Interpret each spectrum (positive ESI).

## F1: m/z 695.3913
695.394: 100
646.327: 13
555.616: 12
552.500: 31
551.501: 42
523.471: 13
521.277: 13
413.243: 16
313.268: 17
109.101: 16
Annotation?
Best ion formula, uncertain: C39H60KO8+. This ion alone may not settle the call. It comes off at 8.5 min.

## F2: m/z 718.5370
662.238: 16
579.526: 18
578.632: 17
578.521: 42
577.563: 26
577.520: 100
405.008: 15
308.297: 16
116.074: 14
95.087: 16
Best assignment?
The ion is C39H77NO8P+. It comes off at 7.8 min.

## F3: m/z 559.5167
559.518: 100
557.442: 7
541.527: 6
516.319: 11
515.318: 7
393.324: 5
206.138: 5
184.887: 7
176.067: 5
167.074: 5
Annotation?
Best ion formula, uncertain: C34H68N2NaO2+. This ion alone may not settle the call. It comes off at 10.4 min.

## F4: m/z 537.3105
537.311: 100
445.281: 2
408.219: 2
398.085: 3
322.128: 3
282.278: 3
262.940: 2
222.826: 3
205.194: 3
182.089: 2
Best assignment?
Best ion formula, uncertain: C31H47NaO4P+. This ion alone may not settle the call. It comes off at 9.6 min.

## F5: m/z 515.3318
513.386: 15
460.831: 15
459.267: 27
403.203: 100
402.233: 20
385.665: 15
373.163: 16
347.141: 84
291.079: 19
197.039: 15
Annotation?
Best ion formula, uncertain: C31H48O4P+. A better scan would help confirm this. It comes off at 9.6 min.

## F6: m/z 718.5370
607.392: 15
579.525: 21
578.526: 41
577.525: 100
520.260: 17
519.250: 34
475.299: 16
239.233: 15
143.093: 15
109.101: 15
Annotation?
Ion C39H77NO8P+, likely [M+H]+ of C39H76NO8P; structure open. It comes off at 8.4 min.
Peaks: 109.101 C8H13+ | 577.525 C34H74O4P+ loss of C5H3NO4

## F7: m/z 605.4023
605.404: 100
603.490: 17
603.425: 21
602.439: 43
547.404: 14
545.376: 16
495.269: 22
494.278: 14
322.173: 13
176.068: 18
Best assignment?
Unknown. It comes off at 10.3 min.

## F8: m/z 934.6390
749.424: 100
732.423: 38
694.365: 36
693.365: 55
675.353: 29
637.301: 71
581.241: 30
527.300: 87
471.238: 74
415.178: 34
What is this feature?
Best ion formula, uncertain: C56H88NO10+. This ion alone may not settle the call. It comes off at 10.1 min.
Peaks: 471.238 C27H35O7+ | 527.300 C31H43O7+ | 581.241 C32H37O10+ | 637.301 C36H45O10+ | 693.365 C40H53O10+ | 749.424 C44H61O10+ loss of C12H27N

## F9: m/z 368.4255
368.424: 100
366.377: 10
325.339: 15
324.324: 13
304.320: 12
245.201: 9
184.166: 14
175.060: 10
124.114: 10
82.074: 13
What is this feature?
Best ion formula, uncertain: C25H54N+. A better scan would help confirm this. It comes off at 10.0 min.

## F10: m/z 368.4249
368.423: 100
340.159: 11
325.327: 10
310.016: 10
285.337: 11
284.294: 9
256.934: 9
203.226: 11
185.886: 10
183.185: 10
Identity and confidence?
Best ion formula, uncertain: C25H54N+. It comes off at 10.6 min.

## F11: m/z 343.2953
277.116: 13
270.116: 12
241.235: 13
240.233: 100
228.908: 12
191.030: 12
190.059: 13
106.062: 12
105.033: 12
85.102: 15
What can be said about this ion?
The ion is C19H39N2O3+. It comes off at 5.5 min.

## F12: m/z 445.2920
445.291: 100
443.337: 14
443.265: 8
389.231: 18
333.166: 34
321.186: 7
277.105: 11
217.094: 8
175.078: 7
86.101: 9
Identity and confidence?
Best ion formula, uncertain: C25H42NaO5+. This ion alone may not settle the call. It comes off at 9.0 min.

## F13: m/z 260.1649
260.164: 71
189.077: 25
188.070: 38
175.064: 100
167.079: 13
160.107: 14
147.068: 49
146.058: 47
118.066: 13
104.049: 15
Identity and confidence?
Tentatively 2-heptyl-3-hydroxy-4(1H)-Quinolone, CCCCCCCc1nc2ccccc2c(O)c1O or a related isomer (C16H21NO2, [M+H]+). Class: Quinolines and derivatives. It comes off at 10.3 min.
Candidates for C16H21NO2 [M+H]+, with the chance of each: 2-heptyl-3-hydroxy-4(1H)-Quinolone, CCCCCCCc1nc2ccccc2c(O)c1O, p=0.33 | none of these, p=0.67
Peaks: 104.049 C7H6N+ loss of C9H16O2 | 118.066 C8H8N+ loss of C8H14O2 | 188.070 C11H10NO2+ loss of C5H12 | 260.164 C16H22NO2+ precursor

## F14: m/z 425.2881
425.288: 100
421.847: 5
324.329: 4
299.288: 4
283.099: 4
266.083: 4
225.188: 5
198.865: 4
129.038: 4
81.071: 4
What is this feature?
Best ion formula, uncertain: C22H42NaO6+. A better scan would help confirm this. It comes off at 8.6 min.

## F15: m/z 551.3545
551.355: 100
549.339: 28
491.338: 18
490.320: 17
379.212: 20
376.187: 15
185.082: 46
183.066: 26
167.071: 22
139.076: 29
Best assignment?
Best ion formula, uncertain: C29H52NaO8+. A better scan would help confirm this. It comes off at 9.4 min.

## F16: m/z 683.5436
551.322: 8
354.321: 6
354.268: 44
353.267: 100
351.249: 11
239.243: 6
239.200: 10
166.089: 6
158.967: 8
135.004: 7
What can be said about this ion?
The ion is C38H76NaO8+. A better scan would help confirm this. It comes off at 8.4 min.
Peaks: 239.200 C15H27O2+

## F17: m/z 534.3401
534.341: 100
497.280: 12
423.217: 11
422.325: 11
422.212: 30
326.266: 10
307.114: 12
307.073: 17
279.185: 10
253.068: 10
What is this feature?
Unassigned. It comes off at 8.6 min.

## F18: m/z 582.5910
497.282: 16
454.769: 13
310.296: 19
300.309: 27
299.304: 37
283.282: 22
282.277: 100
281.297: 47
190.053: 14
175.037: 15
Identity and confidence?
The ion is C36H76N3O2+. This ion alone may not settle the call. It comes off at 10.6 min.

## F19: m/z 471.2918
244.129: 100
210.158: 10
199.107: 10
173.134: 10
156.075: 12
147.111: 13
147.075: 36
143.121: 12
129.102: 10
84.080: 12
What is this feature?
Ion C21H39N6O6+, likely [M+H]+ of C21H38N6O6; structure open. A better scan would help confirm this. It comes off at 0.6 min.
Candidates for C21H38N6O6 [M+H]+, with the chance of each: CC(C)C(NC(=O)C(N)CCCCN)C(=O)N1CCCC1C(=O)NC(CCC(N)=O)C(=O)O (in silico), p=0.14 | none of these, p=0.86
Peaks: 84.080 C5H10N+ | 129.102 C6H13N2O+ | 147.075 C5H11N2O3+ | 156.075 C6H10N3O2+ | 199.107 C9H15N2O3+ | 244.129 C10H18N3O4+

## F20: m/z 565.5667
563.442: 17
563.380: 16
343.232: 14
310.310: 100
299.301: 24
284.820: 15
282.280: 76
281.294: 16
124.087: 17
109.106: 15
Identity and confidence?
Best ion formula, uncertain: C36H73N2O2+. A better scan would help confirm this. Much of the strong signal is not assigned to this ion. It comes off at 10.3 min.

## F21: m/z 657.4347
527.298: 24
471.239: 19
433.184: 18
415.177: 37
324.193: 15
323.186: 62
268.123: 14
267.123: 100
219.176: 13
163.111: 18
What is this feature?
[M+H]+ of C39H60O8; best candidate, uncertain: CC(C)(C)c1cc(CCC(=O)OCC(CO)(CO)COC(=O)CCc2cc(C(C)(C)C)c(O)c(C(C)(C)C)c2)cc(C(C)(C)C)c1O. It comes off at 8.5 min.
Candidates for C39H60O8 [M+H]+, with the chance of each: CC(C)(C)c1cc(CCC(=O)OCC(CO)(CO)COC(=O)CCc2cc(C(C)(C)C)c(O)c(C(C)(C)C)c2)cc(C(C)(C)C)c1O, p=0.60 | CC(C)(C)c1cc(CCC(=O)OCC(C)(COC(=O)CCc2cc(C(C)(C)C)c(O)c(C(C)(C)C)c2)C(O)O)cc(C(C)(C)C)c1O, p=0.07 | none of these, p=0.33
Peaks: 163.111 C11H15O+ | 267.123 C14H19O5+ | 323.186 C18H27O5+ | 433.184 C23H29O8+ | 471.239 C27H35O7+ loss of C12H26O | 527.298 C31H43O7+ loss of C8H18O

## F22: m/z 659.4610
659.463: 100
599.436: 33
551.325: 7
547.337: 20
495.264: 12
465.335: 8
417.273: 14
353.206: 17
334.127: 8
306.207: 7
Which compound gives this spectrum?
Ion C36H64N2NaO7+, likely [M+Na]+ of C36H64N2O7; structure open. A better scan would help confirm this. It comes off at 9.8 min.
Peaks: 306.207 C18H28NO3+ | 465.335 C29H46NaO3+ loss of C7H18N2O4 | 547.337 C28H48N2NaO7+ loss of C8H16 | 599.436 C34H60N2NaO5+ loss of C2H4O2 | 659.463 C36H64N2NaO7+ precursor

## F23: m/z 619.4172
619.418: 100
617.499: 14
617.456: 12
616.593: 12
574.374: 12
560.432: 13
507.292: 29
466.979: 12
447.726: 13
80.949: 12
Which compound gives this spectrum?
Best ion formula, uncertain: C34H60NaO8+. It comes off at 10.6 min.

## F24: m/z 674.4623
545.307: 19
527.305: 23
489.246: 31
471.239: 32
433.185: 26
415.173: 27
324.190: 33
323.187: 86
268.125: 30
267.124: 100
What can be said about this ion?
Best ion formula, uncertain: C39H64NO8+. This ion alone may not settle the call. It comes off at 8.6 min.
Peaks: 433.185 C23H29O8+ | 489.246 C27H37O8+ loss of C12H27N | 545.307 C31H45O8+ loss of C8H19N

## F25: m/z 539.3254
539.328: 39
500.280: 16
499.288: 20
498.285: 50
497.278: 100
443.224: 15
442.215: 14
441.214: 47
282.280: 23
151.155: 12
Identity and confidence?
Ion C31H49NaO4P+, likely [M+Na]+ of C31H49O4P; structure open. Class: Organic phosphoric acids and derivatives. This ion alone may not settle the call. It comes off at 10.4 min.
Peaks: 441.214 C24H35NaO4P+ loss of C7H14 | 497.278 C28H43NaO4P+ loss of C3H6 | 539.328 C31H49NaO4P+ precursor

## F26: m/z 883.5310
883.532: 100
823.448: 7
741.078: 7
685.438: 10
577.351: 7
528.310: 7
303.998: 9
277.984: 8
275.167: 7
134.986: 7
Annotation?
A weak lead: PI 36:3, C45H81O13P, [M+Na]+. This ion alone may not settle the call. It comes off at 9.5 min.

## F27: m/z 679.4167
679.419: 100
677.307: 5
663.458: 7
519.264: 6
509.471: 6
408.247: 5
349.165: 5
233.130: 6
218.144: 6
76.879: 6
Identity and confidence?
Best ion formula, uncertain: C39H60NaO8+. This ion alone may not settle the call. It comes off at 8.5 min.

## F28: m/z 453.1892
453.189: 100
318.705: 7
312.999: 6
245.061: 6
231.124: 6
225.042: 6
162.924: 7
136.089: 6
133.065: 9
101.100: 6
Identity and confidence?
Best ion formula, uncertain: C24H30NaO7+. This ion alone may not settle the call. It comes off at 5.8 min.

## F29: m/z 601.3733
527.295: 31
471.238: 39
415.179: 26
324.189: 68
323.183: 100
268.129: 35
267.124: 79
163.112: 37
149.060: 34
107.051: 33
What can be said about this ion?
Ion C35H53O8+, likely [M+H]+ of C35H52O8; structure open. It comes off at 8.5 min.
Candidates for C35H52O8 [M+H]+, with the chance of each: CC(C)(C)c1cc(CCC(=O)OCC(CO)(CO)COC(=O)CCc2cc(C(C)(C)C)c(O)c(C(C)(C)C)c2)ccc1O (in silico), p=0.12 | none of these, p=0.88
Peaks: 149.060 C9H9O2+ | 163.112 C11H15O+ | 267.124 C14H19O5+ | 323.183 C18H27O5+ | 471.238 C27H35O7+ loss of C8H18O | 527.295 C31H43O7+ loss of C4H10O

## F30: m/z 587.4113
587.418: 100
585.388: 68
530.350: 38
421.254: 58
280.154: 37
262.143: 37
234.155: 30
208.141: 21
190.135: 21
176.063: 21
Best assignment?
Not annotated. It comes off at 8.9 min.

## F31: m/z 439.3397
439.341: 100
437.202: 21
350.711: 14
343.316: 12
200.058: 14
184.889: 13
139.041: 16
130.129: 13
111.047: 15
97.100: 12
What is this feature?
Best ion formula, uncertain: C24H48NaO5+. This ion alone may not settle the call. It comes off at 9.7 min.

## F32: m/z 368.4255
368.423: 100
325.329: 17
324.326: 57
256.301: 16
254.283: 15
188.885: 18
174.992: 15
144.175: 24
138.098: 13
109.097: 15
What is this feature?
Best ion formula, uncertain: C25H54N+. Much of the strong signal is not assigned to this ion. It comes off at 8.3 min.

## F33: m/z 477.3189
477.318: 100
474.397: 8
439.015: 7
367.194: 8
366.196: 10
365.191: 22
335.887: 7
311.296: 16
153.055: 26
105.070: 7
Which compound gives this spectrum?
Fragments with one fitting formula: 105.070 C8H9+. It comes off at 9.7 min.

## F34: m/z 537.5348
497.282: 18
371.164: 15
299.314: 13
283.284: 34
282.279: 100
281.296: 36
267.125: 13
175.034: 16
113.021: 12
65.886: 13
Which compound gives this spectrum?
Best ion formula, uncertain: C34H69N2O2+. It comes off at 10.5 min.

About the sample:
Organism listed for the study: Homo sapiens
Acquired on: maXis
Study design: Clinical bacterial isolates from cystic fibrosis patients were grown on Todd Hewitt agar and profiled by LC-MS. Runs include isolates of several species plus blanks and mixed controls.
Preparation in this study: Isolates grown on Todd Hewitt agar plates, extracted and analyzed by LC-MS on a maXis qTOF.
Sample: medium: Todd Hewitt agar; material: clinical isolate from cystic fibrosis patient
Dataset: CF Strains Todd Hewitt Agar
Keywords: Cystic fibrosis, bacterial isolates
Repository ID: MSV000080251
